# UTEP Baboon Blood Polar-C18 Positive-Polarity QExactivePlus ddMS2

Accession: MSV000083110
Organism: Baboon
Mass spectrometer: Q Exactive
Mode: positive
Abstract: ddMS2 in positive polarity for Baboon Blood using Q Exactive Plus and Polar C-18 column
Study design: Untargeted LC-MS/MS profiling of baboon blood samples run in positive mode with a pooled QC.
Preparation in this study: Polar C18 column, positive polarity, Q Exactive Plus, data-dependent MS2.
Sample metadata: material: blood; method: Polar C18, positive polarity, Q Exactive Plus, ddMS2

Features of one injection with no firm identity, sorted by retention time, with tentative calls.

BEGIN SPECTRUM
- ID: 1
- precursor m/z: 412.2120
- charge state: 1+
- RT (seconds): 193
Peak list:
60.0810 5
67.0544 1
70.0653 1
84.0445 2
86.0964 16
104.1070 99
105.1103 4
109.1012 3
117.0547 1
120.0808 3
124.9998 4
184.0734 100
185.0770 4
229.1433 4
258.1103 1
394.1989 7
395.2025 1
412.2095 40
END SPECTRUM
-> Tentatively the lipid LPC 9:1;O (C17H34NO8P, [M+H]+). Confidence 0.75.
Peak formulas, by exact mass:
- 412.2095 precursor
- 394.1989 C17H33NO7P+
- 184.0734 C5H15NO4P+
- 104.1070 C5H14NO+
- 86.0964 C5H12N+
- 60.0810 C3H10N+

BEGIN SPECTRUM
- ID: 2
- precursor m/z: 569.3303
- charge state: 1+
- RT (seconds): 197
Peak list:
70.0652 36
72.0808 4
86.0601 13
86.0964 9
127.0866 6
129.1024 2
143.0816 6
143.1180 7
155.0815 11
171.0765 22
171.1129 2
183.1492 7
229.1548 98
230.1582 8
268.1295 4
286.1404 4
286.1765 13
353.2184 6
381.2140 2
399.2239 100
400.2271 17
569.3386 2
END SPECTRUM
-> By mass alone: 171.0765 C7H11N2O3+, 155.0815 C7H11N2O2+, 143.1180 C7H15N2O+, 143.0816 C6H11N2O2+, 127.0866 C6H11N2O+, 86.0964 C5H12N+, 86.0601 C4H8NO+, 70.0652 C4H8N+. Possible markers: 70.0652 (proline immonium). Tentative formulas, best first: C26H45N6O8+ (score 0.35, explains 96%).

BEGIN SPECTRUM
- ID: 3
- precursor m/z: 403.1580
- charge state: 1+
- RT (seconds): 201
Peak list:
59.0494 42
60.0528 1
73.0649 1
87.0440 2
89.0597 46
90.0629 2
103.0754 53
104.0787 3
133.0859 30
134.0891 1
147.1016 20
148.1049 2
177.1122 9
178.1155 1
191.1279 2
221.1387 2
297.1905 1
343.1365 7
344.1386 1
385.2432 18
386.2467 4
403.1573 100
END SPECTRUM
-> Precursor loses C2H4O2 to 343.1365. By mass alone: 147.1016 C7H15O3+, 133.0859 C6H13O3+, 103.0754 C5H11O2+, 89.0597 C4H9O2+, 59.0494 C3H7O+. Possible markers: 133.0859 (polyethylene glycol unit), 89.0597 (polyethylene glycol unit). Tentative formulas, best first: C16H28NaO10+ (score 0.39, explains 73%).

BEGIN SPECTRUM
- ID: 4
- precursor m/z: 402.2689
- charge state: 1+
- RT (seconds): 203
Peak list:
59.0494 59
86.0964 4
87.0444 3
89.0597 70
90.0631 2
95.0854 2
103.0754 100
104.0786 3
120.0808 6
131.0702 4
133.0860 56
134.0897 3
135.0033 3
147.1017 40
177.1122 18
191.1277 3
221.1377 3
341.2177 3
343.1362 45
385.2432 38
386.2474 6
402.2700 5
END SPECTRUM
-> Likely COCCOCCOCCOCCOCCOCCOCCOCCO (C17H36O9, [M+NH4]+). Class: Organooxygen compounds. Confidence 0.75.
Chance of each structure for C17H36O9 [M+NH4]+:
- 75% COCCOCCOCCOCCOCCOCCOCCOCCO
- 25% other
Peak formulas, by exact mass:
- 402.2700 precursor
- 385.2432 C17H37O9+
- 177.1122 C8H17O4+
- 147.1017 C7H15O3+ (*CCOCCOCCOC)
- 133.0860 C6H13O3+
- 103.0754 C5H11O2+ (*CCOCCOC)
- 89.0597 C4H9O2+
- 59.0494 C3H7O+

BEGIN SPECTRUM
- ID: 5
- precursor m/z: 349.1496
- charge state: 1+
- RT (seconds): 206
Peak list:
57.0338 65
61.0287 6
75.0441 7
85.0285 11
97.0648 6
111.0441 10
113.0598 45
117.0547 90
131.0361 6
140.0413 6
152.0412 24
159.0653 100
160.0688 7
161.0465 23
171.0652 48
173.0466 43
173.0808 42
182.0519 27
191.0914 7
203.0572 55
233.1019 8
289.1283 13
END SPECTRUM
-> Ion formula probably C15H25O9+. This scan alone may not settle the call. Confidence 0.74.
Chance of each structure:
- 11% CC(=O)OCC(O)COCC(COCC(O)COC(C)=O)OC(C)=O as [M+H-H2O]+
- 3% O=C(O)CCCC1OC(CCCC(=O)O)OC(CCCC(=O)O)O1 as [M+H]+
- 86% other
Peak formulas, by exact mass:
- 289.1283 C13H21O7+
- 233.1019 C10H17O6+
- 191.0914 C8H15O5+
- 173.0808 C8H13O4+
- 171.0652 C8H11O4+
- 159.0653 C7H11O4+
- 117.0547 C5H9O3+
- 113.0598 C6H9O2+
- 111.0441 C6H7O2+
- 97.0648 C6H9O+
- 85.0285 C4H5O2+
- 75.0441 C3H7O2+
- 61.0287 C2H5O2+
- 57.0338 C3H5O+

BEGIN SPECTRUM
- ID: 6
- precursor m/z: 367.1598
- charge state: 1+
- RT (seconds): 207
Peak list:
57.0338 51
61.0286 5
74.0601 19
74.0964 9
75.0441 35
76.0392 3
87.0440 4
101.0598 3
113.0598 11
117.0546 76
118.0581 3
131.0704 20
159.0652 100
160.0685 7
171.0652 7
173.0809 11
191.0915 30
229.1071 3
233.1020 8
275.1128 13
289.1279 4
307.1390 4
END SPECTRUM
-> Likely formula C15H26O10 ([M+H]+, ion C15H27O10+). Confidence 0.83.
Chance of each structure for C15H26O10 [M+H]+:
- 14% CC(=O)OCC(COCC(COCC(O)CO)OC(C)=O)OC(C)=O (in silico)
- 5% CC(=O)OCC(CO)OCC(CO)OCC(COC(C)=O)OC(C)=O
- 3% CC(=O)OCC(O)COCC(COCC(O)COC(C)=O)OC(C)=O
- 78% other
Peak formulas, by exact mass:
- 289.1279 C13H21O7+
- 275.1128 C12H19O7+
- 233.1020 C10H17O6+
- 191.0915 C8H15O5+
- 173.0809 C8H13O4+
- 171.0652 C8H11O4+
- 159.0652 C7H11O4+
- 131.0704 C6H11O3+
- 117.0546 C5H9O3+
- 113.0598 C6H9O2+
- 87.0440 C4H7O2+
- 75.0441 C3H7O2+
- 61.0286 C2H5O2+
- 57.0338 C3H5O+

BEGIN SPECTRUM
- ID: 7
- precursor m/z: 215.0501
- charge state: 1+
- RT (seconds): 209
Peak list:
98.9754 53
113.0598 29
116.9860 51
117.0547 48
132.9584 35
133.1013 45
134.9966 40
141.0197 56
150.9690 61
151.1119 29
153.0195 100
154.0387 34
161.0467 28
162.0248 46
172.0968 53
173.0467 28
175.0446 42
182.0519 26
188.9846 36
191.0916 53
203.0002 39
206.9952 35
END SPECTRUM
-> By mass alone: 113.0598 C6H9O2+.

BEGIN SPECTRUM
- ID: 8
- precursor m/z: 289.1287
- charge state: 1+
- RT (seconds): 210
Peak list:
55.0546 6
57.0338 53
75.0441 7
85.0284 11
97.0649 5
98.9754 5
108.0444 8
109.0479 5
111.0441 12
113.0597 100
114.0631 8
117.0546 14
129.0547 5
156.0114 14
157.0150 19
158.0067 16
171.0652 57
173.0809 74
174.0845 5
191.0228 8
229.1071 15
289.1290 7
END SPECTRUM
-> Ion formula probably C13H21O7+. Confidence 0.69.
Peak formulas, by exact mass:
- 289.1290 precursor
- 229.1071 C11H17O5+
- 173.0809 C8H13O4+
- 171.0652 C8H11O4+
- 129.0547 C6H9O3+
- 117.0546 C5H9O3+
- 113.0597 C6H9O2+
- 111.0441 C6H7O2+
- 97.0649 C6H9O+
- 85.0284 C4H5O2+
- 75.0441 C3H7O2+
- 57.0338 C3H5O+
- 55.0546 C4H7+

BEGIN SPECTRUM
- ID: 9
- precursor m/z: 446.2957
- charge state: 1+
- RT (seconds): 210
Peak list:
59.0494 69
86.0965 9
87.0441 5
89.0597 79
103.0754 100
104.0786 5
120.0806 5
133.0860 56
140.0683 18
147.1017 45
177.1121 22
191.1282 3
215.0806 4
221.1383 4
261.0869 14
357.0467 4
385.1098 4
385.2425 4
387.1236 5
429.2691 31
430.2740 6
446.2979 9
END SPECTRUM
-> Likely nonaethylene glycol monomethyl ether, COCCOCCOCCOCCOCCOCCOCCOCCOCCO (C19H40O10, [M+NH4]+). Class: Organooxygen compounds. Confidence 0.73.
Chance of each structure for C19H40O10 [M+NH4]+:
- 73% nonaethylene glycol monomethyl ether, COCCOCCOCCOCCOCCOCCOCCOCCOCCO
- 27% other
Peak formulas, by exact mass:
- 446.2979 precursor
- 429.2691 C19H41O10+
- 177.1121 C8H17O4+
- 147.1017 C7H15O3+ (*CCOCCOCCOC)
- 133.0860 C6H13O3+
- 103.0754 C5H11O2+ (*CCOCCOC)
- 89.0597 C4H9O2+
- 87.0441 C4H7O2+
- 59.0494 C3H7O+

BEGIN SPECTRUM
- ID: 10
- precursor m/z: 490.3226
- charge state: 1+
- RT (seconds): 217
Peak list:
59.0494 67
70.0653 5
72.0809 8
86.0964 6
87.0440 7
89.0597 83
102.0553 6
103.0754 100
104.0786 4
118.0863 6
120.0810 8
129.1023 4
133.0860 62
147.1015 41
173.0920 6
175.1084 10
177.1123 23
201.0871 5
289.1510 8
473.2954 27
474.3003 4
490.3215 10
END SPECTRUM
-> Likely COCCOCCOCCOCCOCCOCCOCCOCCOCCOCCO (C21H44O11, [M+NH4]+). Class: Organooxygen compounds. Confidence 0.71.
Chance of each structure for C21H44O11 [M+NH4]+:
- 71% COCCOCCOCCOCCOCCOCCOCCOCCOCCOCCO
- 29% other
Peak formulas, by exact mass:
- 490.3215 precursor
- 473.2954 C21H45O11+
- 177.1123 C8H17O4+
- 147.1015 C7H15O3+ (*CCOCCOCCOC)
- 133.0860 C6H13O3+
- 103.0754 C5H11O2+ (*CCOCCOC)
- 89.0597 C4H9O2+
- 87.0440 C4H7O2+
- 59.0494 C3H7O+

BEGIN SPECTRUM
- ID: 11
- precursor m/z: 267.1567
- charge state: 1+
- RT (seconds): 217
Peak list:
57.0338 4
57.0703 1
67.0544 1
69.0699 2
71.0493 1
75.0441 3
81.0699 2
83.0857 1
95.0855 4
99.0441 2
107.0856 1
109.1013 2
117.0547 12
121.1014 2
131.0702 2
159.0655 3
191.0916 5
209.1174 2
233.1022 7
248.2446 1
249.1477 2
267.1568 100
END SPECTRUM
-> Ion formula probably C13H24NaO4+. This spectrum alone may not be enough to confirm it. Confidence 0.74.
Chance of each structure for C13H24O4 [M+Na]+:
- 23% Brassylic acid, O=C(O)CCCCCCCCCCCC(=O)O
- 3% CC(C)C(O)C1(C)CCC(C(=O)O)C(C)(C)O1
- 74% other
Peak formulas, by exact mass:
- 267.1568 precursor
- 159.0655 C7H11O4+
- 131.0702 C6H11O3+
- 121.1014 C9H13+
- 117.0547 C5H9O3+
- 109.1013 C8H13+
- 107.0856 C8H11+
- 99.0441 C5H7O2+
- 95.0855 C7H11+
- 83.0857 C6H11+
- 81.0699 C6H9+
- 75.0441 C3H7O2+
- 71.0493 C4H7O+
- 69.0699 C5H9+
- 67.0544 C5H7+
- 57.0703 C4H9+
- 57.0338 C3H5O+

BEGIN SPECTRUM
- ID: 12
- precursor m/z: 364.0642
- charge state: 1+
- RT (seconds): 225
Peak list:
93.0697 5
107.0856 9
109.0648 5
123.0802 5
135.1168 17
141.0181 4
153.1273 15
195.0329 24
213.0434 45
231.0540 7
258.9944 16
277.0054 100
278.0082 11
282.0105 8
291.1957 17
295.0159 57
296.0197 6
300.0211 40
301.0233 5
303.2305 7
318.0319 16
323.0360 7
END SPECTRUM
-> By mass alone: 153.1273 C10H17O+, 135.1168 C10H15+, 109.0648 C7H9O+, 107.0856 C8H11+.

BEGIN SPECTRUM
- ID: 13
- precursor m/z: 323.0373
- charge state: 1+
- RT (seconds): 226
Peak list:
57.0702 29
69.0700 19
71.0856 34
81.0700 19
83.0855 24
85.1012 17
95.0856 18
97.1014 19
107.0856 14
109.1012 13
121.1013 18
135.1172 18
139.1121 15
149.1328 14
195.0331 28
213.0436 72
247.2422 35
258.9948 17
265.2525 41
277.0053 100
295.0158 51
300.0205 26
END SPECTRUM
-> By mass alone: 121.1013 C9H13+, 109.1012 C8H13+, 107.0856 C8H11+, 97.1014 C7H13+, 95.0856 C7H11+, 85.1012 C6H13+, 83.0855 C6H11+, 81.0700 C6H9+, 71.0856 C5H11+, 69.0700 C5H9+, 57.0702 C4H9+.

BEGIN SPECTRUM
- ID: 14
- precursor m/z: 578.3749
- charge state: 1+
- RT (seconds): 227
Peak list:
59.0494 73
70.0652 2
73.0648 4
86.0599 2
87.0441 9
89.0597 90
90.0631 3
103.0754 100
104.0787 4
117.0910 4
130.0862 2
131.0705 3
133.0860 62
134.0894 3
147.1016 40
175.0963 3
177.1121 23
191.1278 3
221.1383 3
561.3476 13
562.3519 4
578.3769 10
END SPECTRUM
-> Likely COCCOCCOCCOCCOCCOCCOCCOCCOCCOCCOCCOCCO (C25H52O13, [M+NH4]+). Confidence 0.73.
Chance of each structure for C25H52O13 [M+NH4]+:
- 73% COCCOCCOCCOCCOCCOCCOCCOCCOCCOCCOCCOCCO
- 27% other
Peak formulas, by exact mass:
- 578.3769 precursor
- 561.3476 C25H53O13+
- 177.1121 C8H17O4+
- 147.1016 C7H15O3+ (*CCOCCOCCOC)
- 133.0860 C6H13O3+
- 103.0754 C5H11O2+ (*CCOCCOC)
- 89.0597 C4H9O2+
- 87.0441 C4H7O2+
- 73.0648 C4H9O+
- 59.0494 C3H7O+

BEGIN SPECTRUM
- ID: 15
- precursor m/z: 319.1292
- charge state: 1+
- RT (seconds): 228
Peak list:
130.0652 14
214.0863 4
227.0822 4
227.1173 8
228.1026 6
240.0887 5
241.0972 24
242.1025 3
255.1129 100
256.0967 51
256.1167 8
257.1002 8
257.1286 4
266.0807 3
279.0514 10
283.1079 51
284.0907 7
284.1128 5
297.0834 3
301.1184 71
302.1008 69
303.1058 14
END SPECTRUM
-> Likely formula C16H18N2O5 ([M+H]+, ion C16H19N2O5+). Confidence 0.89.
Chance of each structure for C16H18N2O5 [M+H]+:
- 16% C=CC1=C(C)C(=O)NC1=CC1(O)NC(=O)C(CCC(=O)O)=C1C
- 15% C=CC1=C(C)C(=O)NC1(O)C=C1NC(=O)C(CCC(=O)O)=C1C
- 12% C=CC1=C(C)C(O)(C=C2NC(=O)C(CCC(=O)O)=C2C)NC1=O
- 12% C=CC1=C(C)C(=CC2(O)NC(=O)C(CCC(=O)O)=C2C)NC1=O
- 45% other
Peak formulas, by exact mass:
- 301.1184 C16H17N2O4+
- 284.0907 C16H14NO4+
- 283.1079 C16H15N2O3+
- 257.1286 C15H17N2O2+
- 256.0967 C15H14NO3+
- 255.1129 C15H15N2O2+
- 241.0972 C14H13N2O2+
- 228.1026 C14H14NO2+
- 227.1173 C14H15N2O+
- 130.0652 C9H8N+

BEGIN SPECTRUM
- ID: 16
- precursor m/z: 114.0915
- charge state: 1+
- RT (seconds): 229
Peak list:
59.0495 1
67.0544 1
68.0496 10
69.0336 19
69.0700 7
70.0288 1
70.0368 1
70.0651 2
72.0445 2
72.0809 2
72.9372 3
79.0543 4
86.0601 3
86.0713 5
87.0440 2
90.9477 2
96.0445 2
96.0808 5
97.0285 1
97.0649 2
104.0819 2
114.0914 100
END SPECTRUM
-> [M+H]+ of C6H11NO; best candidate, uncertain: Caprolactam, OC1=NCCCCC1. Confidence 0.59.
Chance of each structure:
- 59% Caprolactam, OC1=NCCCCC1 as [M+H]+
- 8% Aminocaproic acid, NCCCCCC(=O)O as [M+H-H2O]+
- 33% other
Peak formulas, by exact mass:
- 114.0914 precursor
- 97.0649 C6H9O+
- 96.0808 C6H10N+
- 86.0601 C4H8NO+
- 79.0543 C6H7+
- 72.0809 C4H10N+
- 72.0445 C3H6NO+
- 70.0651 C4H8N+
- 70.0288 C3H4NO+
- 69.0700 C5H9+
- 69.0336 C4H5O+
- 68.0496 C4H6N+
- 67.0544 C5H7+
- 59.0495 C3H7O+

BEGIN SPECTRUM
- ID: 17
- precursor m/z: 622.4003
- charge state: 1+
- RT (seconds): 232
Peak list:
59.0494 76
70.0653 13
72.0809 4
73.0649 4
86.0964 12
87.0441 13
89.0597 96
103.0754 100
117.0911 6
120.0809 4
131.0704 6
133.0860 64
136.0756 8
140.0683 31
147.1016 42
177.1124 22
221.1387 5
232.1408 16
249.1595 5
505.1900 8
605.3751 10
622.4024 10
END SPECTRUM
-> [M+NH4]+ of C27H56O14; best candidate, uncertain: COCCOCCOCCOCCOCCOCCOCCOCCOCCOCCOCCOCCOCCO. Confidence 0.63.
Chance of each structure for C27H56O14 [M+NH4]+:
- 63% COCCOCCOCCOCCOCCOCCOCCOCCOCCOCCOCCOCCOCCO
- 37% other
Peak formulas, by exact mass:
- 622.4024 precursor
- 605.3751 C27H57O14+
- 221.1387 C10H21O5+
- 177.1124 C8H17O4+
- 147.1016 C7H15O3+
- 133.0860 C6H13O3+
- 131.0704 C6H11O3+
- 117.0911 C6H13O2+
- 103.0754 C5H11O2+
- 89.0597 C4H9O2+
- 87.0441 C4H7O2+
- 73.0649 C4H9O+
- 59.0494 C3H7O+

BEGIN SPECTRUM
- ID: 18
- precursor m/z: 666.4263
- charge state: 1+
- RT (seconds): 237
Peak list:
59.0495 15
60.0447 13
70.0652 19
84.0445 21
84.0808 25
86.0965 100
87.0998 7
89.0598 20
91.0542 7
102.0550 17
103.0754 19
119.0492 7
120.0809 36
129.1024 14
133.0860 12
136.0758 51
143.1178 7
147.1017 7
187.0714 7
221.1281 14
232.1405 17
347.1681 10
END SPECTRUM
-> By mass alone: 147.1017 C7H15O3+, 143.1178 C7H15N2O+, 136.0758 C8H10NO+, 133.0860 C6H13O3+, 129.1024 C6H13N2O+, 120.0809 C8H10N+, 103.0754 C5H11O2+, 102.0550 C4H8NO2+, 91.0542 C7H7+, 89.0598 C4H9O2+, 86.0965 C5H12N+, 84.0808 C5H10N+, 84.0445 C4H6NO+, 70.0652 C4H8N+, 60.0447 C2H6NO+, 59.0495 C3H7O+. Possible markers: 136.0758 (tyrosine immonium), 120.0809 (phenylalanine immonium), 89.0598 (polyethylene glycol unit).

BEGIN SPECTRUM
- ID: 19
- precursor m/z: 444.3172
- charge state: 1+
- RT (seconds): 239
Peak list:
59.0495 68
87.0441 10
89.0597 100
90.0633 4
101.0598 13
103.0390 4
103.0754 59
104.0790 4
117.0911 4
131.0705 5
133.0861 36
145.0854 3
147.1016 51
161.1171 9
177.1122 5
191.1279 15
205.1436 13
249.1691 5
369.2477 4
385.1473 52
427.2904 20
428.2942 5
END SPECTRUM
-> Likely formula C20H42O9 ([M+NH4]+, ion C20H46NO9+). Class: Organooxygen compounds. Confidence 0.90.
Peak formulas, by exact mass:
- 427.2904 C20H43O9+
- 205.1436 C10H21O4+
- 191.1279 C9H19O4+
- 177.1122 C8H17O4+
- 161.1171 C8H17O3+
- 147.1016 C7H15O3+
- 133.0861 C6H13O3+
- 131.0705 C6H11O3+
- 103.0754 C5H11O2+
- 103.0390 C4H7O3+
- 101.0598 C5H9O2+
- 89.0597 C4H9O2+
- 87.0441 C4H7O2+
- 59.0495 C3H7O+

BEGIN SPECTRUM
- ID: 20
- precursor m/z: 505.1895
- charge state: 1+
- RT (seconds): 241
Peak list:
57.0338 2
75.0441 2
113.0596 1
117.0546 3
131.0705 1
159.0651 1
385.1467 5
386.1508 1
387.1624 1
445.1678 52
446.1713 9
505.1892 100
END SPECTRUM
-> Likely formula C20H34O13 ([M+Na]+, ion C20H34NaO13+). Confidence 0.90.
Peak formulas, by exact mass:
- 505.1892 precursor
- 445.1678 C18H30NaO11+
- 385.1467 C16H26NaO9+
- 117.0546 C5H9O3+

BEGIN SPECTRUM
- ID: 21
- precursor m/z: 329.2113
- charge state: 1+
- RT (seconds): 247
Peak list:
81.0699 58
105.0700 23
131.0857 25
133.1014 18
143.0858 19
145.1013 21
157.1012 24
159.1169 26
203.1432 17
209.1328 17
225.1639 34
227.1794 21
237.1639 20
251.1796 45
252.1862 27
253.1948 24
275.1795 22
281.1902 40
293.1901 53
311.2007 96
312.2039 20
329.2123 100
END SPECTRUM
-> Composition C21H29O3+; not identified further. This scan alone may not settle the call. Confidence 0.93.
Peak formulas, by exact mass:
- 329.2123 precursor
- 311.2007 C21H27O2+
- 293.1901 C21H25O+
- 281.1902 C20H25O+
- 275.1795 C21H23+
- 253.1948 C19H25+
- 251.1796 C19H23+
- 237.1639 C18H21+
- 227.1794 C17H23+
- 225.1639 C17H21+
- 209.1328 C16H17+
- 203.1432 C14H19O+
- 159.1169 C12H15+
- 157.1012 C12H13+
- 145.1013 C11H13+
- 143.0858 C11H11+
- 133.1014 C10H13+
- 131.0857 C10H11+
- 105.0700 C8H9+
- 81.0699 C6H9+

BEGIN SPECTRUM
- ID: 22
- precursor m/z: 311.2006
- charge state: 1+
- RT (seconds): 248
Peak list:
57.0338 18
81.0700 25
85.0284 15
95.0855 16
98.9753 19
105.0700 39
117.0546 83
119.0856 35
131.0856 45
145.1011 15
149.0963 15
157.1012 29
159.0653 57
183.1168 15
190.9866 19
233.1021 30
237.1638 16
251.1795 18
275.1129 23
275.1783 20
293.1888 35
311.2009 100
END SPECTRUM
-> Composition C21H27O2+; not identified further. Confidence 0.99.
Chance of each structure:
- 20% CC12C=CCC=C1CCC1C2C(O)CC2(C)C1CCC2(O)C(=O)CO as [M+H-2H2O]+
- 4% CC12C=CCC=C1C=CC1C2CCC2(C)C(C(=O)C=O)CCC12 as [M+H]+
- 76% other
Peak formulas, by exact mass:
- 311.2009 precursor
- 275.1783 C21H23+
- 251.1795 C19H23+
- 237.1638 C18H21+
- 183.1168 C14H15+
- 157.1012 C12H13+
- 149.0963 C10H13O+
- 145.1011 C11H13+
- 131.0856 C10H11+
- 119.0856 C9H11+
- 105.0700 C8H9+
- 95.0855 C7H11+
- 85.0284 C4H5O2+
- 81.0700 C6H9+
- 57.0338 C3H5O+
